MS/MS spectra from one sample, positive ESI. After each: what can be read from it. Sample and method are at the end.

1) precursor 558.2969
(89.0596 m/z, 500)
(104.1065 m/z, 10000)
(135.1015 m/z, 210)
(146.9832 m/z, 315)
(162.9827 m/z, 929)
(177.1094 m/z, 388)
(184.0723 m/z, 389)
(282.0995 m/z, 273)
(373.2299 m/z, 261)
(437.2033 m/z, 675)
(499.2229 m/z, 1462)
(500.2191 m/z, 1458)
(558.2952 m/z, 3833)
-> A weak lead: LPC 18:2, C26H50NO7P, [M+K]+. It comes off at 504 s.
Fragment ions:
  558.2952 C26H50KNO7P+ precursor
  499.2229 C23H41KO7P+
  437.2033 C18H39KO7P+
  104.1065 C5H14NO+

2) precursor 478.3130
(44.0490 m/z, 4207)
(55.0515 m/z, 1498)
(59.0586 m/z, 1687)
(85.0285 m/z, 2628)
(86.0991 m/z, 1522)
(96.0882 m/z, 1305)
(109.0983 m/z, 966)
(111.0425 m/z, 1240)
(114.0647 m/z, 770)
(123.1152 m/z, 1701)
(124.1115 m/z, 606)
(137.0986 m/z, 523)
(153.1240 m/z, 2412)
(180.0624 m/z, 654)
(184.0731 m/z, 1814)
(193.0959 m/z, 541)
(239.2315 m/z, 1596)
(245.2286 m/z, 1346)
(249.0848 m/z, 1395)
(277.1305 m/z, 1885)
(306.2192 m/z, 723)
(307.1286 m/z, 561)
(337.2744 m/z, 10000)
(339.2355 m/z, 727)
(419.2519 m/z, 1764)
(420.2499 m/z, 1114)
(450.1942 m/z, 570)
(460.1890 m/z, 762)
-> Ion formula probably C25H45NNaO6+. It comes off at 505 s.
Fragment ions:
  337.2744 C21H37O3+
  306.2192 C22H28N+
  180.0624 C7H11NNaO3+
  153.1240 C8H18NaO+
  124.1115 C8H14N+
  85.0285 C4H5O2+
  44.0490 C2H6N+

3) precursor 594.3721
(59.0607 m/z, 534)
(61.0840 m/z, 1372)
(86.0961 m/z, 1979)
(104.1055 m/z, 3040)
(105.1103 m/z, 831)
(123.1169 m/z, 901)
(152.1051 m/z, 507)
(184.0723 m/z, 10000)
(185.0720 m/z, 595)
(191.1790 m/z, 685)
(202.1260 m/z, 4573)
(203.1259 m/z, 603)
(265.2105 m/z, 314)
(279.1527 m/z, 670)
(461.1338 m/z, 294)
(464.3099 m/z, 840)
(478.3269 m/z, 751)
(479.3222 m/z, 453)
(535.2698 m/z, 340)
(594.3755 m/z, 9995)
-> By mass alone: 123.1169 C9H15+, 86.0961 C5H12N+, 59.0607 C2H7N2+. It comes off at 509 s.

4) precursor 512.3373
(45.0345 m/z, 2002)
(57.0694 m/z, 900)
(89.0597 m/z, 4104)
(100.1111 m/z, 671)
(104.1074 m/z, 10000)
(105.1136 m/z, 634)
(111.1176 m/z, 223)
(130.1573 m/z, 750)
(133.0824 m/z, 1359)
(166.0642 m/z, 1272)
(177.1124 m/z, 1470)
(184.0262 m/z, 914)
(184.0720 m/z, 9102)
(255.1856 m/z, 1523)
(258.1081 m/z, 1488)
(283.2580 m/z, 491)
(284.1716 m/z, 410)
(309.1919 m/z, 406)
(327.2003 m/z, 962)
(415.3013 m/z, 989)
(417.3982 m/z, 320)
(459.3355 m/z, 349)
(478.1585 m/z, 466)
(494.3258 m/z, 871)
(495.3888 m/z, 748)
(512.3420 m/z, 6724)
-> By mass alone: 104.1074 C5H14NO+, 100.1111 C6H14N+, 89.0597 C4H9O2+, 57.0694 C4H9+. It comes off at 514 s.

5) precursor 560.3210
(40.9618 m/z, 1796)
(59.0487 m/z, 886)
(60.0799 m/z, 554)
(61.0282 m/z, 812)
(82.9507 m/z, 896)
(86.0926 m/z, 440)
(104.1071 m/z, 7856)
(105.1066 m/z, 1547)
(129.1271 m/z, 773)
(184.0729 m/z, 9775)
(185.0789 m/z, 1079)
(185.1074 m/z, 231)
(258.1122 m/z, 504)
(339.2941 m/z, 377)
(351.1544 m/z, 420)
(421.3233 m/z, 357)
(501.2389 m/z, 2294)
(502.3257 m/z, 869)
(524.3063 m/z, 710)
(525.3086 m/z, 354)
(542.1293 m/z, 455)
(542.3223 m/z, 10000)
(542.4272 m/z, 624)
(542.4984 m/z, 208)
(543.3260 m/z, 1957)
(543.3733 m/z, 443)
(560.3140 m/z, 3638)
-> By mass alone: 129.1271 C8H17O+, 104.1071 C5H14NO+, 61.0282 C2H5O2+, 60.0799 C3H10N+, 59.0487 C3H7O+. It comes off at 516 s.

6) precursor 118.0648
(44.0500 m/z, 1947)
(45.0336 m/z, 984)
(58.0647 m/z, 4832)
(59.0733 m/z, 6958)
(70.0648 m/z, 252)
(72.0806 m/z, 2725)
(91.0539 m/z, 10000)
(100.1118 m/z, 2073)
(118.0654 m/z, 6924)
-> Ion formula probably C8H8N+. The call may need more than this one scan. It comes off at 519 s.

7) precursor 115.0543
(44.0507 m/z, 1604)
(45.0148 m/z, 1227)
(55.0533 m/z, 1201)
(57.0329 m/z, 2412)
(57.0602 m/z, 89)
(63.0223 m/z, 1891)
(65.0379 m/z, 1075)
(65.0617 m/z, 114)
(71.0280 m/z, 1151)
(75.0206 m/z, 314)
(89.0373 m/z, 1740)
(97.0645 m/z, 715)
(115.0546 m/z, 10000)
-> Ion formula probably C9H7+. The call may need more than this one scan. It comes off at 521 s.

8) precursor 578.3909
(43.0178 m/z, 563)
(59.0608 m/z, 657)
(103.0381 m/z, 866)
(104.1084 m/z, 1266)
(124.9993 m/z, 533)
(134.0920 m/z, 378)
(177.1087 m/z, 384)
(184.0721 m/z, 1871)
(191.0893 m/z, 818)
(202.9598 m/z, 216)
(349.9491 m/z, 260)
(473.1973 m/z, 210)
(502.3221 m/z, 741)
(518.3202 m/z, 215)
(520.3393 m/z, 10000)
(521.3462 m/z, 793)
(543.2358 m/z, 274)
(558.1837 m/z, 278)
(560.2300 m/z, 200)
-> By mass alone: 103.0381 C4H7O3+, 59.0608 C2H7N2+, 43.0178 C2H3O+. It comes off at 532 s.

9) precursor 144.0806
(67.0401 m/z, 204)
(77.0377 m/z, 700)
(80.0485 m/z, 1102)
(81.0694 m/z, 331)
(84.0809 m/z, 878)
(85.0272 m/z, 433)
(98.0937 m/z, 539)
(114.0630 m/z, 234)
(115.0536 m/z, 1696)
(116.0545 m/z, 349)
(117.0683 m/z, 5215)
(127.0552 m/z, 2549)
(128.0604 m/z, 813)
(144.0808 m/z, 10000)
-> The ion is C10H10N+. A better scan would help confirm this. It comes off at 536 s.

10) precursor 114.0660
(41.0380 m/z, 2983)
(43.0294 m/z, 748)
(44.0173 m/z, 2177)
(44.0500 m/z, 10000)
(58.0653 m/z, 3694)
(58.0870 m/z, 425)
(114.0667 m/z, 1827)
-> Tentatively Creatinine, CN1CC(=O)NC1=N or a related isomer (C4H7N3O, [M+H]+). It comes off at 546 s.
Fragment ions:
  114.0667 C4H8N3O+ precursor
  58.0653 C3H8N+
  44.0500 C2H6N+
  41.0380 C3H5+
Chance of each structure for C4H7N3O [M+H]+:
  Creatinine, CN1CC(=O)NC1=N (0.33)
  something else (0.67)

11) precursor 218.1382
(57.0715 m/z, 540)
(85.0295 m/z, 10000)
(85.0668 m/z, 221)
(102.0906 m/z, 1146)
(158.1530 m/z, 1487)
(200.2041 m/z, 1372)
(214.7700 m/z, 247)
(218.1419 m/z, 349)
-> The ion is C10H20NO4+. It comes off at 549 s.

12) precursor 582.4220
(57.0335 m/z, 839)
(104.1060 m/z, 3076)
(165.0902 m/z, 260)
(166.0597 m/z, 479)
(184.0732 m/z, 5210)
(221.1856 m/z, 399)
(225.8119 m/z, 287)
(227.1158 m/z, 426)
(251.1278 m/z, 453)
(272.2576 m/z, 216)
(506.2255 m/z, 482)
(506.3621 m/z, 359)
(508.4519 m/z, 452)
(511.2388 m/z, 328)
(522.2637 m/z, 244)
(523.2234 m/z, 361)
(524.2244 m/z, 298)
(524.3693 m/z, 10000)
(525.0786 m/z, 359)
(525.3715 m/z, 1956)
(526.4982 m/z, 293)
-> By mass alone: 104.1060 C5H14NO+, 57.0335 C3H5O+. It comes off at 550 s.

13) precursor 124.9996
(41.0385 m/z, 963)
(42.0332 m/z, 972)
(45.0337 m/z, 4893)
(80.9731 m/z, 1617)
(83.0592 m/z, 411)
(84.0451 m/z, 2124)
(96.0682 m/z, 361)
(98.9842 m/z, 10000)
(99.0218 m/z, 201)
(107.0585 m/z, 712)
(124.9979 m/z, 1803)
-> Likely formula C2H5O4P ([M+H]+, ion C2H6O4P+). It comes off at 558 s.
Fragment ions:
  98.9842 H4O4P+
  80.9731 H2O3P+
  45.0337 C2H5O+
Chance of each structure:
  O=P1(O)OCCO1 as [M+H]+ (0.22)
  2-Hydroxyethyl phosphate, O=P(O)(O)OCCO as [M+H-H2O]+ (0.08)
  something else (0.70)

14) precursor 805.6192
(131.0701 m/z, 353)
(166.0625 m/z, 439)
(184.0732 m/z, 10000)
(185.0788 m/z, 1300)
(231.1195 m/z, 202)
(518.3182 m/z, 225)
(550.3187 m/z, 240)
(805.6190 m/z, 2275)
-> Likely formula C47H85N2O6P ([M+H]+, ion C47H86N2O6P+). A better scan would help confirm this. It comes off at 561 s.
Fragment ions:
  805.6190 C47H86N2O6P+ precursor
  166.0625 C5H13NO3P+

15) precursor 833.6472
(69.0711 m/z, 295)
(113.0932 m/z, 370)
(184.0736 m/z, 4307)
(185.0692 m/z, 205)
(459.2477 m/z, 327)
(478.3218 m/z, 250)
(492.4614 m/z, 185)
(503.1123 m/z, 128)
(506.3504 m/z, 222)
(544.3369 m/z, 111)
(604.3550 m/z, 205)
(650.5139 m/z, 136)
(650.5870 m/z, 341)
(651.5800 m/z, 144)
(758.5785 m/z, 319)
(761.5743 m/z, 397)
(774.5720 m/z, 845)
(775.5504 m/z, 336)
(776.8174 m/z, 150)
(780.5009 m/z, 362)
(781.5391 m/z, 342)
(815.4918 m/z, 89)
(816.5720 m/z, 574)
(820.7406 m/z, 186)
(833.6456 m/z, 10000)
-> Ion formula probably C47H91N2NaO6P+. It comes off at 561 s.
Fragment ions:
  833.6456 C47H91N2NaO6P+ precursor
  774.5720 C44H82NNaO6P+
  758.5785 C44H82NNaO5P+
  650.5870 C44H76NO2+

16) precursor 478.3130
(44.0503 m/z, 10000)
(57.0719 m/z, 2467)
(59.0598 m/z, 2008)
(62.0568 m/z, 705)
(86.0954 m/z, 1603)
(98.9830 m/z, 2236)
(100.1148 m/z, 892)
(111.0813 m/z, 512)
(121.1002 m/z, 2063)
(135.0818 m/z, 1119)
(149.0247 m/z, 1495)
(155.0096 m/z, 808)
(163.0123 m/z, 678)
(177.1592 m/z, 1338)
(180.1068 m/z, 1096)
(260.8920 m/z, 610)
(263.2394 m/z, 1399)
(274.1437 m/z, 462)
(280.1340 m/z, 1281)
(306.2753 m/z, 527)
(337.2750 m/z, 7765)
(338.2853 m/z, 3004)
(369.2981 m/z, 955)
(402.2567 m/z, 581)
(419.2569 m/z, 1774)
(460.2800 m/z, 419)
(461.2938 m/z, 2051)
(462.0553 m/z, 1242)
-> By mass alone: 121.1002 C9H13+, 86.0954 C5H12N+, 59.0598 C2H7N2+. It comes off at 562 s.

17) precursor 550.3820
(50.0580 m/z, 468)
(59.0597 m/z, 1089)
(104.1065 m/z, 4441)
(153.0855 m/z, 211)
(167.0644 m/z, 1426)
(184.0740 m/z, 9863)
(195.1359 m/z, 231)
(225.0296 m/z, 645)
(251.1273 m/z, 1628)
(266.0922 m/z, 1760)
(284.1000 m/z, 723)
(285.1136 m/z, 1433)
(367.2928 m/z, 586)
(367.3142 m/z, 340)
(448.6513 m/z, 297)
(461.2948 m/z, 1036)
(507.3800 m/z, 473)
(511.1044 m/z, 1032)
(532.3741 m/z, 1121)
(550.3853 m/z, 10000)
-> By mass alone: 104.1065 C5H14NO+, 59.0597 C2H7N2+. It comes off at 572 s.

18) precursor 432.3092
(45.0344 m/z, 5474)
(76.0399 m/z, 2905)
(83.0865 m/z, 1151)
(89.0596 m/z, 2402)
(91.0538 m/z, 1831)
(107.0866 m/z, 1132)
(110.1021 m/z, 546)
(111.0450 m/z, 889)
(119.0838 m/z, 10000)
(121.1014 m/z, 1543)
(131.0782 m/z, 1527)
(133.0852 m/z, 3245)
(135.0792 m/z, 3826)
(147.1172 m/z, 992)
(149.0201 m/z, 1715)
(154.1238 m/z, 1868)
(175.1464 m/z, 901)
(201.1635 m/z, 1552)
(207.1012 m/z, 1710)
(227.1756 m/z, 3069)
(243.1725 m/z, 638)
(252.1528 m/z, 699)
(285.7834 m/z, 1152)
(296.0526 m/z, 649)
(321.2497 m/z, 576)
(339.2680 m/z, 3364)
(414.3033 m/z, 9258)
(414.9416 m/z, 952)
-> The ion is C26H42NO4+. It comes off at 574 s.

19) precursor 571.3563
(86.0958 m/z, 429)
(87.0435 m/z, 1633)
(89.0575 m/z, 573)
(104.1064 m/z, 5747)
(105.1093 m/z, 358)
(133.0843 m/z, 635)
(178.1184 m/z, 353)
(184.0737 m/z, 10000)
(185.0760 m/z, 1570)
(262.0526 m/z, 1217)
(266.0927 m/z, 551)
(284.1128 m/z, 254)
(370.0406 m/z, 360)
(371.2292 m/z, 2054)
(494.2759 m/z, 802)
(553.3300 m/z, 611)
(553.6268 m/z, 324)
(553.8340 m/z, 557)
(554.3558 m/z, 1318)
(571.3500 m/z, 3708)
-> By mass alone: 104.1064 C5H14NO+, 87.0435 C4H7O2+. It comes off at 575 s.

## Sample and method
Species: Homo sapiens
Mass spectrometer: 6545 Q-TOF LC/MS
Dose: 10 uL injection
Dataset: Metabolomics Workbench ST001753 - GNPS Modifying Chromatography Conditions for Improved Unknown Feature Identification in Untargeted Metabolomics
